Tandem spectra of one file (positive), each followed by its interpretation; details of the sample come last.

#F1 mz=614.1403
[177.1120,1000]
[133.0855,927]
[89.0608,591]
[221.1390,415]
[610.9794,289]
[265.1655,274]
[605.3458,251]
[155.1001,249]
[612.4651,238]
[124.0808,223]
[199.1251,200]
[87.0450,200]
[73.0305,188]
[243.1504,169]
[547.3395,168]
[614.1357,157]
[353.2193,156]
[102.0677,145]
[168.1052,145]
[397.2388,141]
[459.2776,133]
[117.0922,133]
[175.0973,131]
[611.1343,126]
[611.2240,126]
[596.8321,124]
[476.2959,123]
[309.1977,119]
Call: Fragments with one fitting formula: 117.0922 C6H13O2+, 89.0608 C4H9O2+, 87.0450 C4H7O2+. Commonly read as 89.0608 (polyethylene glycol unit), though other structures fit. Observed at 0.3 min.

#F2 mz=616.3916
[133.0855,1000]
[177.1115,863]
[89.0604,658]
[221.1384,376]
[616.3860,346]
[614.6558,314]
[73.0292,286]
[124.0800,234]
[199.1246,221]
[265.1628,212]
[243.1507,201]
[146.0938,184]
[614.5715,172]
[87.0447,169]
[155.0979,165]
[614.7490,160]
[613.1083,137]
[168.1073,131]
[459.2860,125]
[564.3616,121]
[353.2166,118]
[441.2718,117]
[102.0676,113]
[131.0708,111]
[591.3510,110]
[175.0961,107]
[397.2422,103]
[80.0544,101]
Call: Fragments with one fitting formula: 131.0708 C6H11O3+, 89.0604 C4H9O2+, 87.0447 C4H7O2+, 73.0292 C3H5O2+. Commonly read as 89.0604 (polyethylene glycol unit), though other structures fit. Observed at 0.3 min.

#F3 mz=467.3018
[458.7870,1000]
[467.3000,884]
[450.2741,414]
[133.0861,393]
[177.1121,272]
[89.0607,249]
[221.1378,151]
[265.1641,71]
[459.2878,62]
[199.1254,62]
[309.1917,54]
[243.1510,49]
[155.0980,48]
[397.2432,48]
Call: Neutral losses: NH3 to 450.2741. Fragments with one fitting formula: 89.0607 C4H9O2+. Commonly read as 89.0607 (polyethylene glycol unit), though other structures fit. Observed at 0.3 min.

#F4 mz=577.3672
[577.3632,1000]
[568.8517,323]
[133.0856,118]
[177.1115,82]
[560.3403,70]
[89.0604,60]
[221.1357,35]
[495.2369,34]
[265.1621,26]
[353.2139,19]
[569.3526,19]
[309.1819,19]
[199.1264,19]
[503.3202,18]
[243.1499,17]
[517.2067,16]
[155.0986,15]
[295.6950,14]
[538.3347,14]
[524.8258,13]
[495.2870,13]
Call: Neutral losses: NH3 to 560.3403. Fragments with one fitting formula: 89.0604 C4H9O2+. Commonly read as 89.0604 (polyethylene glycol unit), though other structures fit. Observed at 0.4 min.

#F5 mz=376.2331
[359.2061,1000] [C18H31O7+ (NH3 lost)]
[376.2314,770] [C18H34NO7+ (precursor)]
[121.0648,245] [C8H9O+ (*CCOc1ccccc1)]
[165.0905,189] [C10H13O2+ (*CCOCCOc1ccccc1)]
[133.0860,94] [C6H13O3+ (*CCOCCOCCO)]
[209.1163,94]
[89.0613,63]
[177.1124,51] [C8H17O4+ (*CCOCCOCCOCCO)]
Call: [M+NH4]+ of C18H30O7, probably OCCOCCOCCOCCOCCOCCOc1ccccc1. Observed at 0.4 min.
Structure candidates for C18H30O7 [M+NH4]+, most likely first: OCCOCCOCCOCCOCCOCCOc1ccccc1 (0.74); not listed (0.26)

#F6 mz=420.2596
[420.2579,1000] [C20H38NO8+ (precursor)]
[403.2320,900] [C20H35O8+ (NH3 lost)]
[121.0650,253] [C8H9O+ (*CCOc1ccccc1)]
[165.0901,157] [C10H13O2+ (*CCOCCOc1ccccc1)]
[209.1160,118] [C12H17O3+ (*CCOCCOCCOc1ccccc1)]
[133.0850,95] [C6H13O3+ (*CCOCCOCCO)]
[177.1105,57]
[89.0599,57] [C4H9O2+ (*CCOCCO)]
Call: [M+NH4]+ of C20H34O8, probably OCCOCCOCCOCCOCCOCCOCCOc1ccccc1. Class: Phenol ethers. Observed at 0.4 min.
Structure candidates for C20H34O8 [M+NH4]+, most likely first: OCCOCCOCCOCCOCCOCCOCCOc1ccccc1 (0.71); not listed (0.29)

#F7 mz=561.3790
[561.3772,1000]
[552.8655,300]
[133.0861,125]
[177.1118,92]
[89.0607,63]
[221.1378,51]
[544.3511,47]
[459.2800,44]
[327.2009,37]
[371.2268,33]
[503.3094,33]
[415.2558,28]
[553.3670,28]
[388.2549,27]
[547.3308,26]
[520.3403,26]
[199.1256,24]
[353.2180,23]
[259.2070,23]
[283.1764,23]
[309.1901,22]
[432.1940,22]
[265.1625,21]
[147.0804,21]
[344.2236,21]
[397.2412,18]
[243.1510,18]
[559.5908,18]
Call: Neutral losses: NH3 to 544.3511. Fragments with one fitting formula: 89.0607 C4H9O2+. Commonly read as 89.0607 (polyethylene glycol unit), though other structures fit. Observed at 0.4 min.

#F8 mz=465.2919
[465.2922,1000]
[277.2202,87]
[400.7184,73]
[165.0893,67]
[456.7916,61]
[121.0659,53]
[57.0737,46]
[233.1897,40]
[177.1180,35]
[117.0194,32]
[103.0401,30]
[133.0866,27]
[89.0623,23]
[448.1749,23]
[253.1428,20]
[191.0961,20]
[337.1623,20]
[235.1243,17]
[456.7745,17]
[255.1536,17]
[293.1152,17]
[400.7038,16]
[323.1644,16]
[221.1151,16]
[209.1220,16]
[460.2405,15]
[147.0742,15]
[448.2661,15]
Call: Neutral losses: NH3 to 448.2661. Fragments with one fitting formula: 133.0866 C6H13O3+, 121.0659 C8H9O+. Commonly read as 133.0866 (polyethylene glycol unit), though other structures fit. Observed at 0.6 min.

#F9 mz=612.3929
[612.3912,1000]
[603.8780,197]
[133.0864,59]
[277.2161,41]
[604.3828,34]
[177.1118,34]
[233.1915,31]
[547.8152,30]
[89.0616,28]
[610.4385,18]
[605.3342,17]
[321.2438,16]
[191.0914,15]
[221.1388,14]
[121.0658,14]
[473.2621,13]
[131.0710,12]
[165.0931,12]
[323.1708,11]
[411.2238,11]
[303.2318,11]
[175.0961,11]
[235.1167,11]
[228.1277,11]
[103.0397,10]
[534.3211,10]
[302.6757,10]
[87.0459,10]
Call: Fragments with one fitting formula: 133.0864 C6H13O3+, 121.0658 C8H9O+. Commonly read as 133.0864 (polyethylene glycol unit), though other structures fit. Observed at 0.6 min.

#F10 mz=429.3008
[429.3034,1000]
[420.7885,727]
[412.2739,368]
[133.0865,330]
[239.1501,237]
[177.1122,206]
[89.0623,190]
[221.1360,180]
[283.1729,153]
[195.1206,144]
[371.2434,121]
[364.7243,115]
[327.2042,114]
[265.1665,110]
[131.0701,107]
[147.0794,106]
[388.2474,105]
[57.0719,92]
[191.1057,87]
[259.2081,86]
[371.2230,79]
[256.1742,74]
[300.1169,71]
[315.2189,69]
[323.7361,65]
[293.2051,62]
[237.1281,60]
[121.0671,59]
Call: Neutral losses: NH3 to 412.2739. Fragments with one fitting formula: 133.0865 C6H13O3+. Commonly read as 133.0865 (polyethylene glycol unit), though other structures fit. Observed at 0.6 min.

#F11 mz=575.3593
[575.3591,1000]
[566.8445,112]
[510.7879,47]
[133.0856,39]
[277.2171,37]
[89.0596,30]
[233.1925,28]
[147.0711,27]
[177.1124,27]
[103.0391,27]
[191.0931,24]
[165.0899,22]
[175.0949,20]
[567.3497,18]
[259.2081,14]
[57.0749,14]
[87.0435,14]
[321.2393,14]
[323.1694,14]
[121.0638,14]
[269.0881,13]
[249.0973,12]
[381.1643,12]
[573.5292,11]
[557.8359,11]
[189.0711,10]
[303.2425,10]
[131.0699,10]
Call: Fragments with one fitting formula: 103.0391 C4H7O3+, 89.0596 C4H9O2+, 87.0435 C4H7O2+. Commonly read as 89.0596 (polyethylene glycol unit), though other structures fit. Observed at 0.6 min.

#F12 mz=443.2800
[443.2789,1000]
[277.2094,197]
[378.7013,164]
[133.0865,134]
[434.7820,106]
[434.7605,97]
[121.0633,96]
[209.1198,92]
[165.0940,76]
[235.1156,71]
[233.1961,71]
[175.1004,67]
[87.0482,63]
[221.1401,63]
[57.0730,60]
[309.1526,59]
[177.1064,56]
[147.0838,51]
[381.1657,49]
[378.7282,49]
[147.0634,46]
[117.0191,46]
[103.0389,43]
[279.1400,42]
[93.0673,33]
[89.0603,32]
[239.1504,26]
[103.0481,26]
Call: Fragments with one fitting formula: 133.0865 C6H13O3+, 103.0389 C4H7O3+, 89.0603 C4H9O2+. Commonly read as 133.0865 (polyethylene glycol unit), 89.0603 (polyethylene glycol unit), though other structures fit. Observed at 0.6 min.

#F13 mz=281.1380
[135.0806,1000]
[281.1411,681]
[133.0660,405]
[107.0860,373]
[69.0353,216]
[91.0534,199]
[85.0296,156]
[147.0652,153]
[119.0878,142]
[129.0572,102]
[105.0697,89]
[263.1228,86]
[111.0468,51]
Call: Neutral losses: C6H10O4 to 135.0806. Fragments with one fitting formula: 107.0860 C8H11+, 105.0697 C8H9+, 85.0296 C4H5O2+. Observed at 0.7 min.

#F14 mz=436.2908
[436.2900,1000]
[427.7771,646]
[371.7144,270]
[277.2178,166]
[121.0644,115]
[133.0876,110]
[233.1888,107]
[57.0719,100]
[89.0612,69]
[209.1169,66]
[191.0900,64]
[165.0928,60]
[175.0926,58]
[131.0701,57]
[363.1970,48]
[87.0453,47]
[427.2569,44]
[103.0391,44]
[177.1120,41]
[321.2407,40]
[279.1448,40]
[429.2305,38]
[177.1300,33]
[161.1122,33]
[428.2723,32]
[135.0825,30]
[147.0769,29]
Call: Fragments with one fitting formula: 103.0391 C4H7O3+, 87.0453 C4H7O2+. Observed at 0.8 min.

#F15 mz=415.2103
[119.0858,1000] [C9H11+]
[415.2117,869] [C24H31O6+ (precursor)]
[406.2691,260]
[135.0817,110]
[133.0647,97] [C9H9O+]
[281.1402,72] [C15H21O5+]
[278.2131,72]
[350.2061,71]
[57.0740,70]
[91.0552,58] [C7H7+]
[277.2199,51]
[209.1126,45]
[103.0421,43]
[121.0637,40] [C8H9O+]
Call: Ion C24H31O6+, likely [M+H]+ of C24H30O6; structure open. Observed at 0.9 min.
Structure candidates, most likely first: CCc1ccc(C2OC3COC(c4ccc(CC)cc4)OC3C(C(O)CO)O2)cc1 as [M+H]+ (0.20); Dimethyldibenzylidene sorbitol, Cc1ccc(C2OC3COC(c4ccc(C)c(C)c4)OC3C(C(O)CO)O2)cc1C as [M+H]+ (0.19); Schizandrin, COc1cc2c(c(OC)c1OC)-c1c(cc(OC)c(OC)c1OC)CC(C)(O)C(C)C2 as [M+H-H2O]+ (0.08); CCc1cccc(C2OC3COC(c4cccc(CC)c4)OC3C(C(O)CO)O2)c1 as [M+H]+ (0.06); Cc1ccc(C2OC3COC(c4ccc(C)cc4C)OC3C(C(O)CO)O2)c(C)c1 as [M+H]+ (0.06); not listed (0.41)

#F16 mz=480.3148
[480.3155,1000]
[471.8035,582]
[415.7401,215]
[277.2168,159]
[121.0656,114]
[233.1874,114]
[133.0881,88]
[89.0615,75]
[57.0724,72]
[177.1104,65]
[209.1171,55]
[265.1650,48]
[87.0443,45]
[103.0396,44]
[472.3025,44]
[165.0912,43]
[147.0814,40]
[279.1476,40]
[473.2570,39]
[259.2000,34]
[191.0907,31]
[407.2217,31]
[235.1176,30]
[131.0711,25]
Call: Fragments with one fitting formula: 121.0656 C8H9O+, 103.0396 C4H7O3+, 87.0443 C4H7O2+. Observed at 0.9 min.

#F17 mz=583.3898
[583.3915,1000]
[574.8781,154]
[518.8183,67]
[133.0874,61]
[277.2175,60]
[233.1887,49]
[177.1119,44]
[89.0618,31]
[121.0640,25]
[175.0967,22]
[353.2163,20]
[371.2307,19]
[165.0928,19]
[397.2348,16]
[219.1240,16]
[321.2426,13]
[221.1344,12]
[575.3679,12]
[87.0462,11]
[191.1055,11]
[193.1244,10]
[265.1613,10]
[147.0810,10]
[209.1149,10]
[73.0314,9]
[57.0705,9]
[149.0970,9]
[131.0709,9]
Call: Fragments with one fitting formula: 149.0970 C10H13O+, 131.0709 C6H11O3+, 57.0705 C4H9+. Observed at 0.9 min.

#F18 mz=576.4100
[559.3831,1000] [C30H55O9+ (NH3 lost)]
[576.4087,949] [C30H58NO9+ (precursor)]
[277.2171,534] [C18H29O2+ (*CCOCCOc1ccc(C(C)(C)CC(C)(C)C)cc1)]
[447.2596,417] [C22H39O9+ (*c1ccc(OCCOCCOCCOCCOCCOCCOCCOCCO)cc1)]
[233.1908,271] [C16H25O+ (*CCOc1ccc(C(C)(C)CC(C)(C)C)cc1)]
[133.0868,263] [C6H13O3+ (*CCOCCOCCO)]
[177.1129,170] [C8H17O4+ (*CCOCCOCCOCCO)]
[321.2433,144]
[165.0914,130] [C10H13O2+]
[89.0615,120]
[121.0655,99] [C8H9O+]
[209.1179,77] [C12H17O3+]
[147.0812,70] [C10H11O+]
[221.1391,62] [C10H21O5+ (*CCOCCOCCOCCOCCO)]
[515.3586,58] [C28H51O8+ (*OCCOCCOCCOCCOCCOCCOCCOc1ccc(C(C)(C)CC(C)(C)C)cc1)]
[359.2080,53] [C18H31O7+]
[403.2334,46] [C20H35O8+]
[259.2062,45] [C18H27O+]
[57.0735,43]
Call: [M+NH4]+ of C30H54O9, probably Anapoe-X-114, CC(C)(C)CC(C)(C)c1ccc(OCCOCCOCCOCCOCCOCCOCCOCCO)cc1. Observed at 0.9 min.
Structure candidates for C30H54O9 [M+NH4]+, most likely first: Anapoe-X-114, CC(C)(C)CC(C)(C)c1ccc(OCCOCCOCCOCCOCCOCCOCCOCCO)cc1 (0.72); CCCCCCCCc1ccc(OCCOCCOCCOCCOCCOCCOCCOCCO)cc1 (0.04); not listed (0.24)

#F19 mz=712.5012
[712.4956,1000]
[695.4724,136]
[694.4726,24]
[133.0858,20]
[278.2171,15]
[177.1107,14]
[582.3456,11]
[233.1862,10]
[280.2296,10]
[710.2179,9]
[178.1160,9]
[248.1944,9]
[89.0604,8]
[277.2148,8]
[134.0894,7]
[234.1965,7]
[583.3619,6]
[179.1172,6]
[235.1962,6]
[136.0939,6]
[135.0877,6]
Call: Neutral losses: NH3 to 695.4724. Fragments with one fitting formula: 89.0604 C4H9O2+. Observed at 1.0 min.

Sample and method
Source: Rattus norvegicus
This injection: strain: low capacity runner (LCR); treatment: rest (no exercise); method: positive mode; material: isolated skeletal muscle mitochondria (gastrocnemius)
Data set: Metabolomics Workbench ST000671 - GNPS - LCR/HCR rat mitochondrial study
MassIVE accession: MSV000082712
